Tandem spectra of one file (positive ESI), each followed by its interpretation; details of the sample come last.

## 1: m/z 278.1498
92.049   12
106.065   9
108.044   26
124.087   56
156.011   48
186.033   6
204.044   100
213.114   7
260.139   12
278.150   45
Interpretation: Mass differences fit H2O to 260.139. Low-mass fragments fit 124.087 C6H10N3+, 108.044 C6H6NO+, 106.065 C7H8N+, 92.049 C6H6N+. Eluted at 140 s.

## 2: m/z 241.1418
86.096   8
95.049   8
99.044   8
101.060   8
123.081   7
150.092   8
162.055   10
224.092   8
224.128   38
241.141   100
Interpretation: Low-mass fragments fit 123.081 C8H11O+, 101.060 C5H9O2+, 99.044 C5H7O2+, 95.049 C6H7O+, 86.096 C5H12N+. Possible markers: 86.096 (leucine or isoleucine immonium). Eluted at 136 s.

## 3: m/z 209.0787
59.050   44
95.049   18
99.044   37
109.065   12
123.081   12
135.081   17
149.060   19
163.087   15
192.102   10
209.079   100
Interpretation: Low-mass fragments fit 123.081 C8H11O+, 109.065 C7H9O+, 99.044 C5H7O2+, 95.049 C6H7O+, 59.050 C3H7O+. Eluted at 135 s.

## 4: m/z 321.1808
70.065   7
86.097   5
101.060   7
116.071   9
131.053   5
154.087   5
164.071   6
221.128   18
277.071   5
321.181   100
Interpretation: Best ion formula, uncertain: C17H25N2O4+. Another ion of the same compound would help confirm this. (p = 0.75). Eluted at 139 s.
Peaks: 321.181 precursor; 221.128 C12H17N2O2+; 164.071 C9H10NO2+; 154.087 C8H12NO2+; 116.071 C5H10NO2+; 101.060 C5H9O2+; 86.097 C5H12N+; 70.065 C4H8N+

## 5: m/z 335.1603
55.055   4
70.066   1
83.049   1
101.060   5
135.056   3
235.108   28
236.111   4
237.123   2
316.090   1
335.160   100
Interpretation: C17H23N2O5+; most likely C17H22N2O5 as [M+H]+. No structure assigned. This scan alone may not settle the call. (p = 0.73). Eluted at 141 s.
Peaks: 335.160 precursor; 237.123 C12H17N2O3+ loss of C5H6O2; 235.108 C12H15N2O3+; 135.056 C7H7N2O+; 101.060 C5H9O2+; 83.049 C5H7O+; 55.055 C4H7+

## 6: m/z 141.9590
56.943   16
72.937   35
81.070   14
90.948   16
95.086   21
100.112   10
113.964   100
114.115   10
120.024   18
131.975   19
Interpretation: Likely iron adduct ion: FeC3H4NO2+. (p = 0.97). Eluted at 145 s.

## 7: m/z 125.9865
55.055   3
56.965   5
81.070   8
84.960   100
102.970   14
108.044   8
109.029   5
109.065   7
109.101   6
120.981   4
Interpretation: Likely calcium adduct ion: CaC3H4NO2+. (p = 0.65). Eluted at 142 s.

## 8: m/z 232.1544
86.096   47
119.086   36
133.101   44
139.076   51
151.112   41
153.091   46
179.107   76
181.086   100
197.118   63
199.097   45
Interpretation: Ion formula C11H22NO4+; adduct and structure open. (p = 0.99). Eluted at 145 s.
Peaks: 197.118 C11H17O3+ loss of H2O + NH3; 179.107 C11H15O2+ loss of 2 H2O + NH3; 153.091 C9H13O2+ loss of C2H9NO2; 151.112 C10H15O+ loss of CH7NO3; 139.076 C8H11O2+ loss of C3H11NO2; 133.101 C10H13+ loss of CH9NO4; 119.086 C9H11+

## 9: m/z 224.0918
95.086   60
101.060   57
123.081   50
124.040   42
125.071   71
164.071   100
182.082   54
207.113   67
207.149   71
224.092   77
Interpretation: C11H14NO4+; most likely C11H13NO4 as [M+H]+. No structure assigned. (p = 0.80). Eluted at 141 s.
Peaks: 224.092 precursor; 182.082 C9H12NO3+ loss of C2H2O; 164.071 C9H10NO2+ loss of C2H4O2; 124.040 C6H6NO2+; 123.081 C8H11O+; 101.060 C5H9O2+; 95.086 C7H11+

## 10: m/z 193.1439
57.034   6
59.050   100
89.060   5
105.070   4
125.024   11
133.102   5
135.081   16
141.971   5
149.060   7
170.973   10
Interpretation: Best ion formula, uncertain: C9H21O4+. Likely class: Organooxygen compounds. (p = 0.74). Eluted at 135 s.
Ranked candidates for C9H20O4 [M+H]+: 2-[2-(2-hydroxypropoxy)propoxy]propan-1-ol, CC(O)COC(C)COC(C)CO 0.16; 3-[3-(3-hydroxypropoxy)propoxy]propan-1-ol, OCCCOCCCOCCCO 0.11; not listed 0.73
Peaks: 105.070 C8H9+ loss of CH12O4; 89.060 C4H9O2+; 59.050 C3H7O+; 57.034 C3H5O+

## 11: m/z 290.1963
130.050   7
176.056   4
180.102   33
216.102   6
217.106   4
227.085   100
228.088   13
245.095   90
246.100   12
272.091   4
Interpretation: Best ion formula, uncertain: C14H28NO5+. This scan alone may not settle the call. Some main peaks are unassigned, so the spectrum may be mixed. Eluted at 141 s.

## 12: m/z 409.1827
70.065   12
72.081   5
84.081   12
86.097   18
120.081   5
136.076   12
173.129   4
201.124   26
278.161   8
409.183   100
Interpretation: Low-mass fragments fit 173.129 C8H17N2O2+, 136.076 C8H10NO+, 120.081 C8H10N+, 86.097 C5H12N+, 84.081 C5H10N+, 72.081 C4H10N+, 70.065 C4H8N+. Possible markers: 136.076 (tyrosine immonium), 120.081 (phenylalanine immonium), 86.097 (leucine or isoleucine immonium). Ranked ion formulas (unconfirmed): C17H25N6O6+, score 0.22. Eluted at 138 s.

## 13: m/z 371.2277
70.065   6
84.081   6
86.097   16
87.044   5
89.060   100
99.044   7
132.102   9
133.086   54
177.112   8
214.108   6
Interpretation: Low-mass fragments fit 133.086 C6H13O3+, 132.102 C6H14NO2+, 99.044 C5H7O2+, 89.060 C4H9O2+, 87.044 C4H7O2+, 86.097 C5H12N+, 84.081 C5H10N+, 70.065 C4H8N+. Possible markers: 133.086 (polyethylene glycol unit), 89.060 (polyethylene glycol unit), 86.097 (leucine or isoleucine immonium). Eluted at 144 s.

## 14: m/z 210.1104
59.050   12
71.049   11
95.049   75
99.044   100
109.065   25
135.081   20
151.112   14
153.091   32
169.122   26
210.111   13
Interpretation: Best ion formula, uncertain: C9H17NNaO3+. Another ion of the same compound would help confirm this. (p = 0.86). Eluted at 136 s.
Peaks: 210.111 precursor; 153.091 C9H13O2+ loss of H4NNaO; 135.081 C9H11O+ loss of H6NNaO2; 109.065 C7H9O+; 99.044 C5H7O2+; 95.049 C6H7O+; 71.049 C4H7O+; 59.050 C3H7O+

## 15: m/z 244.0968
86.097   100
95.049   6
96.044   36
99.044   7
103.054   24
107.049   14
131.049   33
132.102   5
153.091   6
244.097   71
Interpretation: Best ion formula, uncertain: C14H14NO3+. (p = 0.67). Eluted at 136 s.
Ranked candidates for C14H14NO3 [M]+: 2-(3-hydroxypyridin-1-ium-1-yl)-3-phenylpropanoate, O=C(O)C(Cc1ccccc1)[n+]1cccc(O)c1 0.38; not listed 0.62
Peaks: 244.097 precursor; 131.049 C9H7O+; 107.049 C7H7O+; 103.054 C8H7+; 99.044 C5H7O2+; 96.044 C5H6NO+; 95.049 C6H7O+

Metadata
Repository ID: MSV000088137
